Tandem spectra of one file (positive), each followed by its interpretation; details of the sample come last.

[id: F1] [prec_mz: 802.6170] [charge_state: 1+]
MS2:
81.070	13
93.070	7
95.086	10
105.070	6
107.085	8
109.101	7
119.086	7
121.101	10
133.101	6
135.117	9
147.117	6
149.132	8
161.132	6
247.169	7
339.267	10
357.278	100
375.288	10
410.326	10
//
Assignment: Tentative composition C48H84NO8+. Another ion of the same compound would help confirm this. Estimated probability 0.90. tR 6.5 min.
Annotated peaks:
- 410.326: C24H44NO4+
- 375.288: C24H39O3+
- 357.278: C24H37O2+
- 339.267: C24H35O+
- 247.169: C16H23O2+
- 161.132: C12H17+
- 149.132: C11H17+
- 147.117: C11H15+
- 135.117: C10H15+
- 133.101: C10H13+
- 121.101: C9H13+
- 119.086: C9H11+
- 109.101: C8H13+
- 107.085: C8H11+
- 105.070: C8H9+
- 95.086: C7H11+
- 93.070: C7H9+
- 81.070: C6H9+

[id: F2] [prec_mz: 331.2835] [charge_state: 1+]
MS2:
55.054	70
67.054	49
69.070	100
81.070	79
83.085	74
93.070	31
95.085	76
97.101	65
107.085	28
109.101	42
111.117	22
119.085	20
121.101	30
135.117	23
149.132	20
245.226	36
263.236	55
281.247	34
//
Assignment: Tentatively methyl 10,18-dihydroxyoctadecanoate, COC(=O)CCCCCCCCC(O)CCCCCCCCO or a related isomer (C19H38O4, [M+H]+). Likely class: Fatty Acyls. Estimated probability 0.51. tR 6.6 min.
Annotated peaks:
- 281.247: C18H33O2+
- 263.236: C18H31O+
- 245.226: C18H29+
- 149.132: C11H17+
- 135.117: C10H15+
- 121.101: C9H13+
- 119.085: C9H11+
- 111.117: C8H15+
- 109.101: C8H13+
- 107.085: C8H11+
- 97.101: C7H13+
- 95.085: C7H11+
- 93.070: C7H9+
- 83.085: C6H11+
- 81.070: C6H9+
- 69.070: C5H9+
- 67.054: C5H7+
- 55.054: C4H7+
Structure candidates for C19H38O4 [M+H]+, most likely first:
- 18% methyl 9,18-dihydroxyoctadecanoate, COC(=O)CCCCCCCC(O)CCCCCCCCCO
- 16% methyl 10,18-dihydroxyoctadecanoate, COC(=O)CCCCCCCCC(O)CCCCCCCCO
- 4% methyl 9,10-dihydroxyoctadecanoate, CCCCCCCCC(O)C(O)CCCCCCCC(=O)OC
- 62% other

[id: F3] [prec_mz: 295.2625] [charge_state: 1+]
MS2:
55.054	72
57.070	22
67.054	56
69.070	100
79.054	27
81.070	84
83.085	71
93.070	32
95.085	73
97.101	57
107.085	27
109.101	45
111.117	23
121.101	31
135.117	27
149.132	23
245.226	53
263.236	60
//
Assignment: A weak lead: FA 18:1;O methyl ester, C19H36O3, [M+H-H2O]+. Estimated probability 0.66. tR 6.6 min.
Annotated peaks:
- 263.236: C18H31O+
- 245.226: C18H29+
- 149.132: C11H17+
- 135.117: C10H15+
- 121.101: C9H13+
- 111.117: C8H15+
- 109.101: C8H13+
- 107.085: C8H11+
- 97.101: C7H13+
- 95.085: C7H11+
- 93.070: C7H9+
- 83.085: C6H11+
- 81.070: C6H9+
- 79.054: C6H7+
- 69.070: C5H9+
- 67.054: C5H7+
- 57.070: C4H9+
- 55.054: C4H7+

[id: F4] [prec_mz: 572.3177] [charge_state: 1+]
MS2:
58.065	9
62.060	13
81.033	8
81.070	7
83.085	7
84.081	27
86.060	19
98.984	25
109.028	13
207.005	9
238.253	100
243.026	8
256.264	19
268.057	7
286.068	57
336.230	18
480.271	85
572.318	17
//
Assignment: Ranked ion formulas (unconfirmed): C25H51NO11P+ (score 0.74, explains 100%); C30H47NNaO8+ (score 0.23, explains 100%). Top candidate: [M+H]+ of C25H50NO11P. Under C25H51NO11P+: peaks explained: 480.271 C22H43NO8P+, 336.230 C16H35NO4P+, 286.068 C8H17NO8P+, 268.057 C8H15NO7P+, 256.264 C16H34NO+, 243.026 C6H12O8P+, 238.253 C16H32N+, 207.005 C6H8O6P+, 109.028 C6H5O2+, 98.984 H4O4P+, 86.060 C4H8NO+, 84.081 C5H10N+, 83.085 C6H11+, 81.070 C6H9+, 81.033 C5H5O+, 62.060 C2H8NO+, 58.065 C3H8N+. tR 6.6 min.

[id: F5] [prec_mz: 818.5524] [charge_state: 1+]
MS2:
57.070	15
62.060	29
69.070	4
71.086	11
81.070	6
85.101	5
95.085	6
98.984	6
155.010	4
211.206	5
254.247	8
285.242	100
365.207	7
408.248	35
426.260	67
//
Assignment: Tentative composition C48H77NNaO8+. Another ion of the same compound would help confirm this. Estimated probability 0.69. tR 6.5 min.
Annotated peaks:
- 426.260: C24H37NNaO4+
- 285.242: C17H33O3+
- 254.247: C16H32NO+
- 211.206: C14H27O+
- 95.085: C7H11+
- 85.101: C6H13+
- 81.070: C6H9+
- 71.086: C5H11+
- 69.070: C5H9+
- 62.060: C2H8NO+
- 57.070: C4H9+

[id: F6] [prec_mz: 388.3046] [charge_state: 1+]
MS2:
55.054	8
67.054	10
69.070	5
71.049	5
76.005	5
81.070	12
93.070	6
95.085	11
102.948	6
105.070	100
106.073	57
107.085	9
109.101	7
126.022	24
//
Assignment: Tentative composition C21H42NO5+. Another ion of the same compound would help confirm this. Estimated probability 0.58. tR 6.6 min.
Annotated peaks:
- 109.101: C8H13+
- 107.085: C8H11+
- 105.070: C8H9+
- 95.085: C7H11+
- 93.070: C7H9+
- 81.070: C6H9+
- 71.049: C4H7O+
- 69.070: C5H9+
- 67.054: C5H7+
- 55.054: C4H7+

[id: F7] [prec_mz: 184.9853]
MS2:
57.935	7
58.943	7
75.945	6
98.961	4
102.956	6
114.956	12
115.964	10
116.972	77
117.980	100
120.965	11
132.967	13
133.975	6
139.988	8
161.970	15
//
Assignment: Likely inorganic or metal-containing ion. Estimated probability 0.80. tR 6.7 min.

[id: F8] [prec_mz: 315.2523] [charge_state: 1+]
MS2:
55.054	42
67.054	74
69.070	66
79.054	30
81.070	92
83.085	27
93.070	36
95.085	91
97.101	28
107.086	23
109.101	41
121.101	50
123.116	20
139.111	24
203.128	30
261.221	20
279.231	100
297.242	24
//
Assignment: A weak lead: FA 18:1;O2, C18H34O4, [M+H]+. Estimated probability 0.55. tR 6.6 min.
Annotated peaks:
- 297.242: C18H33O3+
- 279.231: C18H31O2+
- 261.221: C18H29O+
- 203.128: C10H19O4+
- 139.111: C9H15O+
- 123.116: C9H15+
- 121.101: C9H13+
- 109.101: C8H13+
- 107.086: C8H11+
- 97.101: C7H13+
- 95.085: C7H11+
- 93.070: C7H9+
- 83.085: C6H11+
- 81.070: C6H9+
- 79.054: C6H7+
- 69.070: C5H9+
- 67.054: C5H7+
- 55.054: C4H7+

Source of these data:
Sample origin: Mus musculus
Instrument: Q Exactive
Preparation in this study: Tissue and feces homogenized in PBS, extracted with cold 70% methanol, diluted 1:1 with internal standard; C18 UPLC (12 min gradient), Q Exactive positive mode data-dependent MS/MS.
Extract: 70% methanol
Material: feces
Genotype: heterozygous Baat knockout
Title: BAAT knockout mouse metabolome
